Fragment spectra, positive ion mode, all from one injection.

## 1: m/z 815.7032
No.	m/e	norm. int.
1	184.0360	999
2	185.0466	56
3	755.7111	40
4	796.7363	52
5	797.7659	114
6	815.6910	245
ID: Ion formula probably C47H96N2O6P+. Eluted at 23.8 min.

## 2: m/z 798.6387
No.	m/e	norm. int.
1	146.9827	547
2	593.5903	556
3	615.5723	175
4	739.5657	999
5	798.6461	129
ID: Probably PC O-36:0, C44H90NO7P, as [M+Na]+. Eluted at 24.1 min.
Peak assignments: 798.6461 = C44H90NNaO7P+ (precursor); 739.5657 = C41H81NaO7P+ (C3H9N lost); 593.5903 = C39H77O3+; 146.9827 = C2H5NaO4P+

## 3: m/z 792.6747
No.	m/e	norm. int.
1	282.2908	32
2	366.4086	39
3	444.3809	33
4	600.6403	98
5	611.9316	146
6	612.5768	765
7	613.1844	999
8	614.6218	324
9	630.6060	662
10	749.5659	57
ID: The ion is C48H90NO7+. This scan alone may not settle the call. Eluted at 23.6 min.

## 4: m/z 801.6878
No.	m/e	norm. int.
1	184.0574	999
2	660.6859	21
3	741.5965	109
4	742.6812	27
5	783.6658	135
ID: Ion formula probably C46H94N2O6P+. This scan alone may not settle the call. Some main peaks are unassigned, so the spectrum may be mixed. Eluted at 24.0 min.

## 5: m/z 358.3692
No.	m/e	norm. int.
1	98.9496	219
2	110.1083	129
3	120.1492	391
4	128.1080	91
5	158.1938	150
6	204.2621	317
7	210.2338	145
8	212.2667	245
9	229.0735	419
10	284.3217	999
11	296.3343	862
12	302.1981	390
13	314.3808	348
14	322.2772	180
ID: Ion formula probably C22H48NO2+. Some main peaks are unassigned, so the spectrum may be mixed. Eluted at 23.9 min.

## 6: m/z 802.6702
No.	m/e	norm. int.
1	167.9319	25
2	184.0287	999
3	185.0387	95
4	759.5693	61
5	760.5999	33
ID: Ion formula probably C46H93NO7P+. This scan alone may not settle the call. Eluted at 24.1 min.
Peak assignments: 184.0287 = C8H9O3P+•

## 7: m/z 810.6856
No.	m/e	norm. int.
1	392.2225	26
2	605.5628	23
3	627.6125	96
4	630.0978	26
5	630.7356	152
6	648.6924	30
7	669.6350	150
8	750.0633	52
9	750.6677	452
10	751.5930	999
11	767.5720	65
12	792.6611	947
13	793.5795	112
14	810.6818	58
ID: Ion formula probably C48H92NO8+. Eluted at 23.8 min.

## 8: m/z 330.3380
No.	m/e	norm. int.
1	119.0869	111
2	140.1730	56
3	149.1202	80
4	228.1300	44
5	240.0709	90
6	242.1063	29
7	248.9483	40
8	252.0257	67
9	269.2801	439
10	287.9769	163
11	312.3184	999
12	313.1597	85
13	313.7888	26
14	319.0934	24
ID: Ion formula probably C20H44NO2+. Some main peaks are unassigned, so the spectrum may be mixed. Eluted at 23.8 min.

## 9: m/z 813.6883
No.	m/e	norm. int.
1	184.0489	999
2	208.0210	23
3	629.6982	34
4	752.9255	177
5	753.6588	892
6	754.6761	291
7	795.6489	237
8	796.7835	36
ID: Ion formula probably C47H94N2O6P+. This scan alone may not settle the call. Eluted at 23.8 min.

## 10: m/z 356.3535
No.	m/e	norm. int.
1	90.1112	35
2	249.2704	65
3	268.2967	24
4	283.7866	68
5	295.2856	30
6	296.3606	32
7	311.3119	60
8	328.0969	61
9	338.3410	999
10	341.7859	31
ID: Ion formula probably C22H46NO2+. Eluted at 23.5 min.

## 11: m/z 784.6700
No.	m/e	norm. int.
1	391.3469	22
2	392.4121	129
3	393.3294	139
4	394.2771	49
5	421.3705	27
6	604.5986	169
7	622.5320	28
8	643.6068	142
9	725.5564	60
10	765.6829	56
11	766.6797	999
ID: Ion formula probably C46H90NO8+. Some main peaks are unassigned, so the spectrum may be mixed. Eluted at 23.7 min.

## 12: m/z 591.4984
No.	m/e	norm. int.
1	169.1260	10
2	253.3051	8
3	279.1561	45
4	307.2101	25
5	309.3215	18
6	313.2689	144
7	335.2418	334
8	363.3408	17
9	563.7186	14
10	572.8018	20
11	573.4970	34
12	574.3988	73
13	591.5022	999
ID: The ion is C35H68NaO5+. This ion alone may not settle the call. Eluted at 23.4 min.

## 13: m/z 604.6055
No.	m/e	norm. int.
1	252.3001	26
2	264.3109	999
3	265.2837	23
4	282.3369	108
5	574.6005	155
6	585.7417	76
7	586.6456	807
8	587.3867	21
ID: The ion is C40H78NO2+. This scan alone may not settle the call. Some main peaks are unassigned, so the spectrum may be mixed. Eluted at 23.7 min.

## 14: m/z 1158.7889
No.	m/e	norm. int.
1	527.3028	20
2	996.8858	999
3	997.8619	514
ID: Ion formula probably C60H113NNaO18+. This ion alone may not settle the call. Eluted at 23.9 min.

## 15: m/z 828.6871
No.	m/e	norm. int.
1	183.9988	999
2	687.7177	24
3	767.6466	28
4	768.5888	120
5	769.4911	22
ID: Ion formula probably C48H95NO7P+. This scan alone may not settle the call. Eluted at 24.1 min.

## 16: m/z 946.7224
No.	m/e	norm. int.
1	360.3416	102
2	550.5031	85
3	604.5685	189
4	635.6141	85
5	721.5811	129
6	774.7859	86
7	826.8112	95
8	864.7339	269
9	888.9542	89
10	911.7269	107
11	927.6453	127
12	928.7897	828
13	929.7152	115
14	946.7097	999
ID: Ion formula probably C52H100NO13+. This scan alone may not settle the call. Eluted at 23.3 min.

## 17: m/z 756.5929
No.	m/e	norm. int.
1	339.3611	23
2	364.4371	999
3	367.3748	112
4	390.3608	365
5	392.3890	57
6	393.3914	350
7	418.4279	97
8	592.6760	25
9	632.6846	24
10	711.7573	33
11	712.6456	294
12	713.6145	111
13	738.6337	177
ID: Ion formula probably C43H83NO7P+. This scan alone may not settle the call. Some main peaks are unassigned, so the spectrum may be mixed. Eluted at 23.3 min.

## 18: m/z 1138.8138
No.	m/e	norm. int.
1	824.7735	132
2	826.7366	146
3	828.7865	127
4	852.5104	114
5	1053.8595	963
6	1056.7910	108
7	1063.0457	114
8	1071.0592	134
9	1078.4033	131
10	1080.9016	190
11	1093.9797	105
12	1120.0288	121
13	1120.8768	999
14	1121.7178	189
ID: Ion formula probably C60H114NO18+. The selected precursor is its M+2 isotope peak. Eluted at 24.0 min.

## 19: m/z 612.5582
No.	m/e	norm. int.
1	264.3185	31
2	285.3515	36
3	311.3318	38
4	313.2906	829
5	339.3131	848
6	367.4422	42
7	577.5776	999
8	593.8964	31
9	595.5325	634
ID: The ion is C37H74NO5+. This scan alone may not settle the call. Eluted at 23.4 min.

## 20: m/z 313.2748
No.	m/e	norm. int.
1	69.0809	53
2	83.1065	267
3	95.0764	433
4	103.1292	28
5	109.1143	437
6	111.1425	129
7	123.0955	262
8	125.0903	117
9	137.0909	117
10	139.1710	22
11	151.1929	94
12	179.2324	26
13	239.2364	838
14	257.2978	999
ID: Ion formula probably C19H37O3+. This scan alone may not settle the call. Some main peaks are unassigned, so the spectrum may be mixed. Eluted at 23.5 min.

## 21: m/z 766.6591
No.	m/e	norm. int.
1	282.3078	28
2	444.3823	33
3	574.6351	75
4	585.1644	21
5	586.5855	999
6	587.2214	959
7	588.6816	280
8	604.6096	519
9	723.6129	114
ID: The ion is C46H88NO7+. This scan alone may not settle the call. Eluted at 23.7 min.

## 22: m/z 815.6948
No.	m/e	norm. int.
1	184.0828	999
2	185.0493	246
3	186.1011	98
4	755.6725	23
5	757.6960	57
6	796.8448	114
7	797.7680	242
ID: Ion formula probably C47H94N2O6P+. The selected precursor is its M+2 isotope peak. Eluted at 23.5 min.

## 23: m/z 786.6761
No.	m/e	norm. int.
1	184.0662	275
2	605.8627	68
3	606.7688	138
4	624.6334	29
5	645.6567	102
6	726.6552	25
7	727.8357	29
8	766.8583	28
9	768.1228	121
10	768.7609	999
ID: Ion formula probably C46H90NO8+. The selected precursor is its M+2 isotope peak. Eluted at 23.7 min.

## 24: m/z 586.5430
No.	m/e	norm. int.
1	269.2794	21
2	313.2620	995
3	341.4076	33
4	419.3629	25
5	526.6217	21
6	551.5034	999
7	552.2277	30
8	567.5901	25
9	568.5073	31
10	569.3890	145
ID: The ion is C35H72NO5+. Eluted at 23.4 min.

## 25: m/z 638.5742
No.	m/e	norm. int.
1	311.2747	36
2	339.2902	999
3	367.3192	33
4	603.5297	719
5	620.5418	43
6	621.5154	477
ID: C39H76NO5+; most likely C39H72O5 as [M+NH4]+. No structure assigned. Eluted at 23.5 min.

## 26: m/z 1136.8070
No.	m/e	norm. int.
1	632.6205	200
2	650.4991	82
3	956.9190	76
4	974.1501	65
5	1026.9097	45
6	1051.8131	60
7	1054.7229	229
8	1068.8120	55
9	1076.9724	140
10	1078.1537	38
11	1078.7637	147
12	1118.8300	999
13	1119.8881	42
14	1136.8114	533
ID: Ion formula probably C60H114NO18+. This scan alone may not settle the call. Eluted at 23.9 min.

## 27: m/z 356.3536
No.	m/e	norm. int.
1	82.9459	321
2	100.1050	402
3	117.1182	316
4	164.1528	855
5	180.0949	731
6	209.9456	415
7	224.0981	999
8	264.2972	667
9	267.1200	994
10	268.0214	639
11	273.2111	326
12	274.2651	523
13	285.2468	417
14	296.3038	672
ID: Ion formula probably C22H46NO2+. Some main peaks are unassigned, so the spectrum may be mixed. Eluted at 23.9 min.

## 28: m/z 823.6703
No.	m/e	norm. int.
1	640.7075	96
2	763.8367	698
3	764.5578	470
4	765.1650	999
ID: The ion is C46H93N2NaO6P+. This scan alone may not settle the call. Some main peaks are unassigned, so the spectrum may be mixed. Eluted at 24.0 min.

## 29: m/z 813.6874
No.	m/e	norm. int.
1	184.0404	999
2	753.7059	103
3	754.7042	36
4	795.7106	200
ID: Probably SM 42:2;O2, C47H93N2O6P, as [M+H]+. This scan alone may not settle the call. Eluted at 23.5 min.
Peak assignments: 184.0404 = C11H6NO2+

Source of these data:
Species: Homo sapiens
Mass spectrometer: LTQ Orbitrap Velos
Time: 48 h
Material: cells
Strain: HEK293T
Data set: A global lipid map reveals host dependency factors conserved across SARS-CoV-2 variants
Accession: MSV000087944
